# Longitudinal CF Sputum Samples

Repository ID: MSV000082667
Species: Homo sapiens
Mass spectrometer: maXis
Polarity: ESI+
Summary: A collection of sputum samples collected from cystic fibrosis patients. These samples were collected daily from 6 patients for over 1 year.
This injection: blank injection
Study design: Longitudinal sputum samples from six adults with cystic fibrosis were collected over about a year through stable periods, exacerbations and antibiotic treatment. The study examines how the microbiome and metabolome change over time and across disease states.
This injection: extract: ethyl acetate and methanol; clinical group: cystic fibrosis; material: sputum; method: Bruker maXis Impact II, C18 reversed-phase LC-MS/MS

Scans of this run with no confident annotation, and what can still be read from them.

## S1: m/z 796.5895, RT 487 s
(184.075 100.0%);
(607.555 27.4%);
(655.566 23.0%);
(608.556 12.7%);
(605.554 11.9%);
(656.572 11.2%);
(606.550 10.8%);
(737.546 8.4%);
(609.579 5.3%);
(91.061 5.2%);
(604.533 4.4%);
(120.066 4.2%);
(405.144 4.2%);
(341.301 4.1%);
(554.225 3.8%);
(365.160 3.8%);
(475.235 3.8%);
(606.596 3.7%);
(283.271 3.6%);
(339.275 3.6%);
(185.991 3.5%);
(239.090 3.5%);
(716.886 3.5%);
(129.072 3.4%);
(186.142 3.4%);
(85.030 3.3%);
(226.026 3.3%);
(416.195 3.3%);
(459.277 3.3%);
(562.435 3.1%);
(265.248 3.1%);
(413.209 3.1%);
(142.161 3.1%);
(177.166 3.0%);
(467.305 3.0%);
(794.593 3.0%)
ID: Ion formula probably C45H83NO8P+. This scan alone may not settle the call. Estimated probability 0.80.
Peak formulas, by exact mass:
  737.546: C43H78O7P+ loss of C2H5NO
  655.566: C43H75O4+ loss of C2H8NO4P
  609.579: C39H77O4+ loss of C6H6NO4P
  605.554: C39H73O4+ loss of C6H10NO4P
  341.301: C21H41O3+
  120.066: C4H10NO3+

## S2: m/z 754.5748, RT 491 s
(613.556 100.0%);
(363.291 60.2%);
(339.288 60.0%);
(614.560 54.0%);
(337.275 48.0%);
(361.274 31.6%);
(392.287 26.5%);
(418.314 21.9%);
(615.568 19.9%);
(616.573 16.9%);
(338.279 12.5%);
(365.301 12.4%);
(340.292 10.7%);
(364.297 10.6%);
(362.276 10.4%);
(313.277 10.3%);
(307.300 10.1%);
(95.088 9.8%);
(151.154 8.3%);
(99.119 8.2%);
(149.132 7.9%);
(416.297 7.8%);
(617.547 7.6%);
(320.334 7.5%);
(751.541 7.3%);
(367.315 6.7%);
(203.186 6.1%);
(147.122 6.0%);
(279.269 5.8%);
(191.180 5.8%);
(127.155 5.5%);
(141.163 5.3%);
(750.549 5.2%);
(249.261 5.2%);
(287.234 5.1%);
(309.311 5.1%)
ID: C43H81NO7P+; most likely C43H80NO7P as [M+H]+. No structure assigned. Likely class: Glycerophospholipids. Estimated probability 0.99.
Peak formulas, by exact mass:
  617.547: C40H73O4+ loss of C3H8NO3P
  615.568: C41H75O3+ loss of C2H6NO4P
  614.560: C37H77NO3P+ loss of C6H4O4
  613.556: C41H73O3+ loss of C2H8NO4P
  365.301: C23H41O3+
  363.291: C23H39O3+
  361.274: C23H37O3+
  339.288: C21H39O3+
  309.311: C21H41O+
  307.300: C21H39O+
  287.234: C20H31O+
  279.269: C19H35O+
  191.180: C14H23+
  149.132: C11H17+
  141.163: C10H21+

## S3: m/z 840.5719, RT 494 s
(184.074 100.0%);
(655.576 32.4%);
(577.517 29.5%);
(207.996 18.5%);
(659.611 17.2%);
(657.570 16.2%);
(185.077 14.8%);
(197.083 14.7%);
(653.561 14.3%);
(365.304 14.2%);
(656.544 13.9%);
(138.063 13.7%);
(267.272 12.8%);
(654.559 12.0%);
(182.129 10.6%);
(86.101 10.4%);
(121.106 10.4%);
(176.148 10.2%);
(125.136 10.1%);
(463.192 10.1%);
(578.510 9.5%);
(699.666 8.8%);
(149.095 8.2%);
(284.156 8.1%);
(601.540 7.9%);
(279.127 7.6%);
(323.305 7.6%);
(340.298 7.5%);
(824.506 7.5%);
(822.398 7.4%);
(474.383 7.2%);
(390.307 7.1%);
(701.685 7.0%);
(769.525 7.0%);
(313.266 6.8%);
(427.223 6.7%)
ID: Ion formula probably C46H83NO10P+. Likely class: Glycerophospholipids. Estimated probability 0.74.
Peak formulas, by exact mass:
  655.576: C40H80O4P+ loss of C6H3NO6
  654.559: C39H77NO4P+ loss of C7H6O6
  653.561: C40H78O4P+ loss of C6H5NO6
  601.540: C36H73O6+
  578.510: C36H68NO4+
  577.517: C37H69O4+
  365.304: C23H41O3+
  340.298: C24H38N+
  149.095: C10H13O+

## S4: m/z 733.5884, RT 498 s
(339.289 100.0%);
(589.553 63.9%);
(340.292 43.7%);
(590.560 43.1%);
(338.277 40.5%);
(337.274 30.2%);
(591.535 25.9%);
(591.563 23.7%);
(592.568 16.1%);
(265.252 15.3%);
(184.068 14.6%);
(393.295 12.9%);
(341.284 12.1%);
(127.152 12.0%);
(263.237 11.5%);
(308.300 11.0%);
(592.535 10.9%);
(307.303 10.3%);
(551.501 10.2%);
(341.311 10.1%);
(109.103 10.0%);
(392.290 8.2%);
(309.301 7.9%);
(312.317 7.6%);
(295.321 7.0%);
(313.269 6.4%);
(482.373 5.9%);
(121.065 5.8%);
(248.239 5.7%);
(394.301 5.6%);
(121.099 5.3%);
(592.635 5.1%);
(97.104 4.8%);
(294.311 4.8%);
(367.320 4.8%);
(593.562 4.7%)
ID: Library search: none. No confident formula. Neutral losses: C2H8NO4P to 592.568. Low-mass fragments fit 121.065 C8H9O+.

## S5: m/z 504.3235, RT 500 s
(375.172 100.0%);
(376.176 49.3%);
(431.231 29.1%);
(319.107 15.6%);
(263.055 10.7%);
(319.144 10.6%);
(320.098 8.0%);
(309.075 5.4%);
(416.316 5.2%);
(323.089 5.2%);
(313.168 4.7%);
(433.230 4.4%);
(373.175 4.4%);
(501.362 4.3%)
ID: Ion formula probably C29H47NO4P+. Another ion of the same compound would help confirm this. Estimated probability 0.81.
Peak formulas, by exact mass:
  431.231: C25H36O4P+ loss of C4H11N
  375.172: C21H28O4P+ loss of C8H19N
  319.144: C18H24O3P+ loss of C11H23NO
  319.107: C17H20O4P+ loss of C12H27N

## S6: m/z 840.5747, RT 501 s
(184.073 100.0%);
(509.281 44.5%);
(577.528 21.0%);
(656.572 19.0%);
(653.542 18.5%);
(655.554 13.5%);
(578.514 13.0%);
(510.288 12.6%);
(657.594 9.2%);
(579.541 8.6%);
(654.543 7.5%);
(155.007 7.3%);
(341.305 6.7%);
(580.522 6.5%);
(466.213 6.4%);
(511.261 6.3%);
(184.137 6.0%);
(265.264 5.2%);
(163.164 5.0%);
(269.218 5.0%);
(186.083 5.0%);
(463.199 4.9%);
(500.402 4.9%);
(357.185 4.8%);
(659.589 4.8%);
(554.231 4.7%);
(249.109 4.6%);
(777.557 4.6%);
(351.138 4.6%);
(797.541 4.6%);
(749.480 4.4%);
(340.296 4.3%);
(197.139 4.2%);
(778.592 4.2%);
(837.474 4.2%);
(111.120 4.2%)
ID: Likely the lipid PS 40:4 (C46H82NO10P, [M+H]+). Estimated probability 0.74.
Peak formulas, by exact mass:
  656.572: C39H79NO4P+ loss of C7H4O6
  578.514: C36H68NO4+
  511.261: C23H44O10P+
  357.185: C25H25O2+
  341.305: C21H41O3+

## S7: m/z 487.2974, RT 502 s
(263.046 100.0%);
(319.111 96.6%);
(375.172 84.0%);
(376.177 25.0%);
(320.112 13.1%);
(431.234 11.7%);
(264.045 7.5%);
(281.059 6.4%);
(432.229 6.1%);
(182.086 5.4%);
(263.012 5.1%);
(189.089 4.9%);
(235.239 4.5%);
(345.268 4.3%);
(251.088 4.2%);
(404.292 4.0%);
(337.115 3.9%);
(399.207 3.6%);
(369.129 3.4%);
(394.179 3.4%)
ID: C29H44O4P+; most likely C29H43O4P as [M+H]+. No structure assigned. Estimated probability 0.83.
Possible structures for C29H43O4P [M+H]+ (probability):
  CC(C)(C)c1cc2c(c(C(C)(C)C)c1)OP(=O)(O)Oc1c(cc(C(C)(C)C)cc1C(C)(C)C)C2, p=0.49
  not listed, p=0.51
Peak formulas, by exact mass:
  431.234: C25H36O4P+ loss of C4H8
  375.172: C21H28O4P+ loss of C8H16
  319.111: C17H20O4P+ loss of C12H24

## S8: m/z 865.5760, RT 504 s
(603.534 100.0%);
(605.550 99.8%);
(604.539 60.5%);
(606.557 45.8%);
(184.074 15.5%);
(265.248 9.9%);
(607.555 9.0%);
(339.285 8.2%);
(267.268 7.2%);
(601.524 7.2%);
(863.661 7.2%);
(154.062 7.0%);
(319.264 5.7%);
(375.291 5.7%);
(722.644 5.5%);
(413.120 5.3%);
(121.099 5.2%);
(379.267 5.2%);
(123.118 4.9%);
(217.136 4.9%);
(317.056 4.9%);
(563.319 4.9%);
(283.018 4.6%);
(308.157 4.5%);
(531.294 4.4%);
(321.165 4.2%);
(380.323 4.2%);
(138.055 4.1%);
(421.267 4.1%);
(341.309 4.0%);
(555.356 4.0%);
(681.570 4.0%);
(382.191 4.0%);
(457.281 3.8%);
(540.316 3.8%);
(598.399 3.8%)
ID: Likely the lipid PI 36:1 (C45H85O13P, [M+H]+). Estimated probability 0.74.
Peak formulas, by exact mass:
  681.570: C41H77O7+ loss of C4H9O6P
  605.550: C39H73O4+
  603.534: C39H71O4+
  563.319: C24H52O12P+
  555.356: C30H51O9+
  531.294: C23H48O11P+
  379.267: C19H39O7+
  375.291: C24H39O3+
  321.165: C25H21+
  319.264: C21H35O2+
  283.018: C8H12O9P+
  267.268: C18H35O+
  121.099: C9H13+

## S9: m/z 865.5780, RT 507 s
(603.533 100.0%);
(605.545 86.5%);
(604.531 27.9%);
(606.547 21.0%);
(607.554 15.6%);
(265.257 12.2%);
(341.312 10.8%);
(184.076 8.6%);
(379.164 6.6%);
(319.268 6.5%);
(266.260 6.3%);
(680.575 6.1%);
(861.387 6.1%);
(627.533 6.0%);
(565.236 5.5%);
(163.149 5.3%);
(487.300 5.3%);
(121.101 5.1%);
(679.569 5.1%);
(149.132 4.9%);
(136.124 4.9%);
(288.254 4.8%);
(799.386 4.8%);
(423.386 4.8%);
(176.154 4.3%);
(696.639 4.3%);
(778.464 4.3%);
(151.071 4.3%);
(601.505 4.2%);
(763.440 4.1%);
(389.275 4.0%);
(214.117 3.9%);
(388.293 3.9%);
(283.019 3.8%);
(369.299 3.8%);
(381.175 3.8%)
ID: Ion formula probably C45H86O13P+. Estimated probability 0.63.
Peak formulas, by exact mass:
  679.569: C38H79O9+ loss of C7H7O4P
  603.533: C39H71O4+
  601.505: C35H69O7+
  487.300: C22H48O9P+
  379.164: C20H28O5P+
  163.149: C12H19+
  149.132: C11H17+
  121.101: C9H13+

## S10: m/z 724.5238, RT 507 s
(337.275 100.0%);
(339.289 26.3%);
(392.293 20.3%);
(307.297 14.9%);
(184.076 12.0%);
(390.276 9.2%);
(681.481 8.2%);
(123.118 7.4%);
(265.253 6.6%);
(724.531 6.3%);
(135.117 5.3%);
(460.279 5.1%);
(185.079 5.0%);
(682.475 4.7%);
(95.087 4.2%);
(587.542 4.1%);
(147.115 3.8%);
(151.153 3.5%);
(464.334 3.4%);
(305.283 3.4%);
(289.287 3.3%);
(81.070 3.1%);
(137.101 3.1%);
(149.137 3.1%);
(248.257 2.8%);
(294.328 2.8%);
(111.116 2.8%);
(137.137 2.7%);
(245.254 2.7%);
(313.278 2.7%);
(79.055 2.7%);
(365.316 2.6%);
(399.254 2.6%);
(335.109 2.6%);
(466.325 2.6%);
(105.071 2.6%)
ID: C41H75NO7P+; most likely C41H74NO7P as [M+H]+. No structure assigned. Likely class: Glycerophospholipids. This scan alone may not settle the call. Estimated probability 0.73.
Peak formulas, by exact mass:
  724.531: precursor
  682.475: C38H69NO7P+ loss of C3H6
  681.481: C39H70O7P+ loss of C2H5N
  587.542: C39H71O3+ loss of C2H4NO4P
  460.279: C23H43NO6P+
  339.289: C21H39O3+
  307.297: C21H39O+
  265.253: C18H33O+
  135.117: C10H15+
  95.087: C7H11+

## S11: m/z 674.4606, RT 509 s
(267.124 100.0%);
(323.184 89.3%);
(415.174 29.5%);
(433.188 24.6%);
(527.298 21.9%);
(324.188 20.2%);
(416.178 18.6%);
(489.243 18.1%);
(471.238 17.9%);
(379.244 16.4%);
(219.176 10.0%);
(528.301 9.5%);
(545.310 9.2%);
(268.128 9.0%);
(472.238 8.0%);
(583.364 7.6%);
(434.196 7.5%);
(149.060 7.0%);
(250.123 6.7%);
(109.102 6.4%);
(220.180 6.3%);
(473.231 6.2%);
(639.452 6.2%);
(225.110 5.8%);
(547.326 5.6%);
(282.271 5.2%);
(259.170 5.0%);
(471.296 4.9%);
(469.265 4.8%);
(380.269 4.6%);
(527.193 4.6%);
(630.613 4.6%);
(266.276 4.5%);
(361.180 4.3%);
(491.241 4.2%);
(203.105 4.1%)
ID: Ion formula probably C39H64NO8+. Estimated probability 0.78.
Peak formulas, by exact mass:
  547.326: C31H47O8+ loss of C8H17N
  545.310: C31H45O8+ loss of C8H19N
  489.243: C27H37O8+ loss of C12H27N
  471.296: C25H43O8+
  433.188: C23H29O8+
  379.244: C22H35O5+
  361.180: C24H25O3+
  323.184: C18H27O5+
  259.170: C17H23O2+
  250.123: C17H16NO+
  225.110: C12H17O4+
  219.176: C15H23O+
  203.105: C13H15O2+
  149.060: C9H9O2+
  109.102: C8H13+

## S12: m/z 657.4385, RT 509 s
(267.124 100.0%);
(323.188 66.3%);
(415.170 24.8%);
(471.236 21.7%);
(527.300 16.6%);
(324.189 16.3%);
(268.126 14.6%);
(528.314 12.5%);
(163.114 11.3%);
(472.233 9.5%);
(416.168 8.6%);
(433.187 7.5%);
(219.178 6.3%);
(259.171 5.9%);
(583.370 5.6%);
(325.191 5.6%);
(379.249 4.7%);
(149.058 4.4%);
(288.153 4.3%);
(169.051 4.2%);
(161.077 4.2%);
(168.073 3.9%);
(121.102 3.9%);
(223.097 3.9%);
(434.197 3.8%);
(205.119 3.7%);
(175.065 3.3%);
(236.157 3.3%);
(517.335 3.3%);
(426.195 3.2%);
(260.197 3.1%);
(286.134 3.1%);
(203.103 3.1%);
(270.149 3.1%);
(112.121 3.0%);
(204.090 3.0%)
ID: [M+H]+ of C39H60O8; a weak lead is CC(C)(C)c1cc(CCC(=O)OCC(CO)(CO)COC(=O)CCc2cc(C(C)(C)C)c(O)c(C(C)(C)C)c2)cc(C(C)(C)C)c1O or something close to it. Estimated probability 0.52.
Possible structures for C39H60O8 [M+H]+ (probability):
  CC(C)(C)c1cc(CCC(=O)OCC(CO)(CO)COC(=O)CCc2cc(C(C)(C)C)c(O)c(C(C)(C)C)c2)cc(C(C)(C)C)c1O, p=0.48
  CC(C)(C)c1cc(CCC(=O)OCC(C)(COC(=O)CCc2cc(C(C)(C)C)c(O)c(C(C)(C)C)c2)C(O)O)cc(C(C)(C)C)c1O, p=0.07
  not listed, p=0.45
Peak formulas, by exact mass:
  527.300: C31H43O7+ loss of C8H18O
  471.236: C27H35O7+ loss of C12H26O
  433.187: C23H29O8+
  415.170: C23H27O7+
  379.249: C22H35O5+
  267.124: C14H19O5+
  259.171: C17H23O2+
  149.058: C9H9O2+

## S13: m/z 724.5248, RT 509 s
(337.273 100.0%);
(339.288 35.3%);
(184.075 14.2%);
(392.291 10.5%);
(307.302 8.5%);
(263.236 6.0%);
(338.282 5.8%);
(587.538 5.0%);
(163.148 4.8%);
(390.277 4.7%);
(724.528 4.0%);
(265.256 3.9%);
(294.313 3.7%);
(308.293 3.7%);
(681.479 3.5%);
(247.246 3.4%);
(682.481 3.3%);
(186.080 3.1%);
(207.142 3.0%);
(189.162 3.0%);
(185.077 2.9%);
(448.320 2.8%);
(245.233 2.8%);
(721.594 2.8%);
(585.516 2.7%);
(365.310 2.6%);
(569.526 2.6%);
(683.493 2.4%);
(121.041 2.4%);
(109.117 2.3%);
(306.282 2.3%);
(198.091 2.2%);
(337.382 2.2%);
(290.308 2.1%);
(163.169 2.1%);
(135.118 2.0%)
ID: C41H75NO7P+; most likely C41H74NO7P as [M+H]+. No structure assigned. This scan alone may not settle the call. Estimated probability 0.77.
Peak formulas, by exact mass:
  724.528: precursor
  587.538: C39H71O3+ loss of C2H4NO4P
  339.288: C21H39O3+
  337.273: C21H37O3+
  263.236: C18H31O+
  163.148: C12H19+

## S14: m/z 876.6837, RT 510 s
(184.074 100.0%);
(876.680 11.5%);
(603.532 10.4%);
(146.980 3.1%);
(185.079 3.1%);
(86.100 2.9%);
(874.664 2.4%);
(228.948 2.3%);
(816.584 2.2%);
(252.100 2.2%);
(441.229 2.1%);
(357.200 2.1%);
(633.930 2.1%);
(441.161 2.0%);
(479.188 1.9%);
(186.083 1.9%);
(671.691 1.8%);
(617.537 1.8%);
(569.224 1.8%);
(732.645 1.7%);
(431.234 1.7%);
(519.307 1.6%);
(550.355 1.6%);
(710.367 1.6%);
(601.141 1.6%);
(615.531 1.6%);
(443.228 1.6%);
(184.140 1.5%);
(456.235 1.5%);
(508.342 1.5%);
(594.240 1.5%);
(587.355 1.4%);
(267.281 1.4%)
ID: Likely the lipid PC O-44:6 (C52H94NO7P, [M+H]+). Estimated probability 0.74.
Peak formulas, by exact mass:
  876.680: precursor
  603.532: C39H71O4+

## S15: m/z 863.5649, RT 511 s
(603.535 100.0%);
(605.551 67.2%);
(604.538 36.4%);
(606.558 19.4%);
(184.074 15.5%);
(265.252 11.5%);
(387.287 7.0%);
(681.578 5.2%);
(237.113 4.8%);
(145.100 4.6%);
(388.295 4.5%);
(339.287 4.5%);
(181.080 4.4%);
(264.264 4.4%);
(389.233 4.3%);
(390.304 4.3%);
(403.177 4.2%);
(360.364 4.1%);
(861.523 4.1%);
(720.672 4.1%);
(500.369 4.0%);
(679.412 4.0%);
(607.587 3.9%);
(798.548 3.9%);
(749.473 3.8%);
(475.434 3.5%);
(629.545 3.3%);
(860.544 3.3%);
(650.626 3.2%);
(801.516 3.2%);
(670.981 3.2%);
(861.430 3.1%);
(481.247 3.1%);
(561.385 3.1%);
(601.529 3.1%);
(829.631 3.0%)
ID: C45H84O13P+; most likely C45H83O13P as [M+H]+. No structure assigned. Estimated probability 0.74.
Peak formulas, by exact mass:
  605.551: C39H73O4+
  603.535: C39H71O4+
  389.233: C23H33O5+
  387.287: C25H39O3+
  339.287: C21H39O3+
  265.252: C18H33O+
  237.113: C13H17O4+
  145.100: C11H13+

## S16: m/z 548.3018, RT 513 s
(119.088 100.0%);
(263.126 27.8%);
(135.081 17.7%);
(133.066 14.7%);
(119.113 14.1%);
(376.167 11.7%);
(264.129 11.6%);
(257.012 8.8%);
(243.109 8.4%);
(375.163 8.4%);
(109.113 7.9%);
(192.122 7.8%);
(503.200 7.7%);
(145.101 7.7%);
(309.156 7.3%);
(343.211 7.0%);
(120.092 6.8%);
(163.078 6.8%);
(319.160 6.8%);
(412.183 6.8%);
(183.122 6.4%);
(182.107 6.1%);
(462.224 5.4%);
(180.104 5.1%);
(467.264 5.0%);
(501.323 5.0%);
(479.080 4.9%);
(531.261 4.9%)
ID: Ion formula probably C34H38N5O2+. This scan alone may not settle the call. Much of the strong signal is not assigned to this ion.
